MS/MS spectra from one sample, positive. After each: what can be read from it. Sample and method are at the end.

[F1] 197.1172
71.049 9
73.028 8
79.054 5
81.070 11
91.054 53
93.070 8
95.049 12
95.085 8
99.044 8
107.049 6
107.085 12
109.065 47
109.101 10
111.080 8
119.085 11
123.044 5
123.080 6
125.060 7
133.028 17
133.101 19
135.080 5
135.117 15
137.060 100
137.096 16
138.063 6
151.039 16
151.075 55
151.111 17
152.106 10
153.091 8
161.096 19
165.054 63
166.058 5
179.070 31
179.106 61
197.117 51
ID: C11H17O3+; most likely C11H16O3 as [M+H]+. No structure assigned. Estimated probability 0.73. Retention time: 3.2 min.
Peaks: 197.117 C11H17O3+ precursor; 179.106 C11H15O2+ (H2O lost); 161.096 C11H13O+ (2 H2O lost); 153.091 C9H13O2+ (C2H4O lost); 151.111 C10H15O+ (CH2O2 lost); 151.075 C9H11O2+ (C2H6O lost); 137.096 C9H13O+ (C2H4O2 lost); 137.060 C8H9O2+ (C3H8O lost); 135.117 C10H15+ (CH2O3 lost); 135.080 C9H11O+ (C2H6O2 lost); 133.101 C10H13+ (CH2O2 + H2O lost); 125.060 C7H9O2+ (C4H8O lost); 123.080 C8H11O+ (C3H6O2 lost); 123.044 C7H7O2+ (C4H10O lost); 119.085 C9H11+ (C2H6O3 lost); 111.080 C7H11O+ (C4H6O2 lost); 109.101 C8H13+ (C3H4O3 lost); 109.065 C7H9O+ (C4H8O2 lost); 107.085 C8H11+ (C3H6O3 lost); 107.049 C7H7O+ (C4H10O2 lost); 99.044 C5H7O2+ (C6H10O lost); 95.085 C7H11+ (C4H6O3 lost); 95.049 C6H7O+ (C5H10O2 lost); 93.070 C7H9+ (C4H8O3 lost); 91.054 C7H7+ (C4H10O3 lost); 81.070 C6H9+ (C5H8O3 lost); 79.054 C6H7+ (C5H10O3 lost); 73.028 C3H5O2+ (C8H12O lost); 71.049 C4H7O+ (C7H10O2 lost)

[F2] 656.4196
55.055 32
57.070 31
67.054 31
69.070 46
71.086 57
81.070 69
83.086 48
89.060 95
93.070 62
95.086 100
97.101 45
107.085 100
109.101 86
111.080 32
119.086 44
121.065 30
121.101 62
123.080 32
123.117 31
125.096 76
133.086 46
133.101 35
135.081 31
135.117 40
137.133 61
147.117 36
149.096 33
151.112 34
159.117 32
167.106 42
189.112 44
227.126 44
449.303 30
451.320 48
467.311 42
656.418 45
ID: By mass alone: 159.117 C12H15+, 151.112 C10H15O+, 149.096 C10H13O+, 147.117 C11H15+, 137.133 C10H17+, 135.117 C10H15+, 135.081 C9H11O+, 133.101 C10H13+, 133.086 C6H13O3+, 123.117 C9H15+, 123.080 C8H11O+, 121.065 C8H9O+, 119.086 C9H11+, 111.080 C7H11O+, 109.101 C8H13+, 107.085 C8H11+, 97.101 C7H13+, 95.086 C7H11+, 93.070 C7H9+, 89.060 C4H9O2+, 83.086 C6H11+, 81.070 C6H9+, 71.086 C5H11+, 69.070 C5H9+, 67.054 C5H7+, 57.070 C4H9+, 55.055 C4H7+. Retention time: 6.7 min.

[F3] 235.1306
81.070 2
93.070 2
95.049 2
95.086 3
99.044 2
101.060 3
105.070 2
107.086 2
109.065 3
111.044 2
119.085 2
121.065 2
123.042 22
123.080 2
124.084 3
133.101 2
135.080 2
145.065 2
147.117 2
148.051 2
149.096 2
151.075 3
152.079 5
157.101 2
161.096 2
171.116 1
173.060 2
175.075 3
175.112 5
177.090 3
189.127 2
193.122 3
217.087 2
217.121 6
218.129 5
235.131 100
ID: Tentative composition C12H20NaO3+. Possibly formed in the source. Estimated probability 0.86. Retention time: 3.4 min.
Peaks: 235.131 C12H20NaO3+ precursor; 193.122 C12H17O2+ (H3NaO lost); 175.112 C12H15O+ (H5NaO2 lost); 161.096 C11H13O+ (CH7NaO2 lost); 157.101 C12H13+ (H7NaO3 lost); 151.075 C9H11O2+ (C3H9NaO lost); 149.096 C10H13O+ (C2H7NaO2 lost); 147.117 C11H15+ (CH5NaO3 lost); 135.080 C9H11O+ (C3H9NaO2 lost); 133.101 C10H13+ (C2H7NaO3 lost); 123.080 C8H11O+ (C4H9NaO2 lost); 123.042 C5H8NaO2+ (C7H12O lost); 121.065 C8H9O+ (C4H11NaO2 lost); 119.085 C9H11+ (C3H9NaO3 lost); 111.044 C6H7O2+ (C6H13NaO lost); 109.065 C7H9O+ (C5H11NaO2 lost); 107.086 C8H11+ (C4H9NaO3 lost); 105.070 C8H9+ (C4H11NaO3 lost); 101.060 C5H9O2+ (C7H11NaO lost); 99.044 C5H7O2+ (C7H13NaO lost); 95.086 C7H11+ (C5H9NaO3 lost); 95.049 C6H7O+ (C6H13NaO2 lost); 93.070 C7H9+ (C5H11NaO3 lost); 81.070 C6H9+ (C6H11NaO3 lost)

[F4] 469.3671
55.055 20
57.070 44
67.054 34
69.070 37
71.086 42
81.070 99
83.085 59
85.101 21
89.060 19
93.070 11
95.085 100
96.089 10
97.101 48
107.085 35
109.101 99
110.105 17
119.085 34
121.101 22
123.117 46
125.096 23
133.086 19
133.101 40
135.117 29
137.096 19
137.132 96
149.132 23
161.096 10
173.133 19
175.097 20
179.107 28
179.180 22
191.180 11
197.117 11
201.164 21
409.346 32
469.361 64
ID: Losses from the precursor: C2H4O2 to 409.346. By mass alone: 173.133 C13H17+, 149.132 C11H17+, 137.132 C10H17+, 137.096 C9H13O+, 135.117 C10H15+, 133.101 C10H13+, 133.086 C6H13O3+, 123.117 C9H15+, 119.085 C9H11+, 109.101 C8H13+, 107.085 C8H11+, 97.101 C7H13+, 95.085 C7H11+, 93.070 C7H9+, 89.060 C4H9O2+, 85.101 C6H13+, 83.085 C6H11+, 81.070 C6H9+, 71.086 C5H11+, 69.070 C5H9+, 67.054 C5H7+, 57.070 C4H9+, 55.055 C4H7+. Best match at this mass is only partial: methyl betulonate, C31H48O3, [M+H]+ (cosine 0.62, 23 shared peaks). Retention time: 9.1 min.

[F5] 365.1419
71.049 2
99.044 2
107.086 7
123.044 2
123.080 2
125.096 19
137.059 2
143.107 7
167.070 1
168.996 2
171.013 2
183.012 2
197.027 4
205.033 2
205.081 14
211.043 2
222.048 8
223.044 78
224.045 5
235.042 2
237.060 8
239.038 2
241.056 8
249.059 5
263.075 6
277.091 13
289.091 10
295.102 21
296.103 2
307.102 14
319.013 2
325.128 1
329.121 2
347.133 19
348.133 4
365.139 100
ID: By mass alone: 143.107 C8H15O2+, 107.086 C8H11+. Retention time: 0.9 min.

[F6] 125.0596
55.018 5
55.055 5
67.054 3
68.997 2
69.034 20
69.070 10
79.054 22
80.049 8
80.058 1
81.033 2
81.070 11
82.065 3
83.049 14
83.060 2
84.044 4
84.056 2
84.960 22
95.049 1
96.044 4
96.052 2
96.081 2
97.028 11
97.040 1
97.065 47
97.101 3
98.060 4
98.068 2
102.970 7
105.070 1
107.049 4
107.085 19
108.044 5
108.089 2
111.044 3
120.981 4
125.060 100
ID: C7H9O2+; most likely C7H8O2 as [M+H]+. No structure assigned. Estimated probability 0.76. Retention time: 1.4 min.
Candidates for C7H8O2 [M+H]+, with the chance of each: Methylhydroquinone, Cc1cc(O)ccc1O 0.05; Gastrodigenin, OCc1ccc(O)cc1 0.04; 3-hydroxybenzyl alcohol, OCc1cccc(O)c1 0.04; something else 0.87
Peaks: 125.060 C7H9O2+ precursor; 111.044 C6H7O2+ (CH2 lost); 107.049 C7H7O+ (H2O lost); 97.065 C6H9O+ (CO lost); 97.028 C5H5O2+ (C2H4 lost); 83.049 C5H7O+ (C2H2O lost); 81.070 C6H9+ (CO2 lost); 79.054 C6H7+ (CH2O2 lost); 69.070 C5H9+ (C2O2 lost); 69.034 C4H5O+ (C3H4O lost); 68.997 C3HO2+ (C4H8 lost); 67.054 C5H7+ (C2H2O2 lost); 55.055 C4H7+ (C3H2O2 lost); 55.018 C3H3O+ (C4H6O lost)

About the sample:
Source given for the study: built environment
Mass spectrometer: Q Exactive
Extract: 50% ethanol
Method: C18 positive ESI Q Exactive Plus
Dataset: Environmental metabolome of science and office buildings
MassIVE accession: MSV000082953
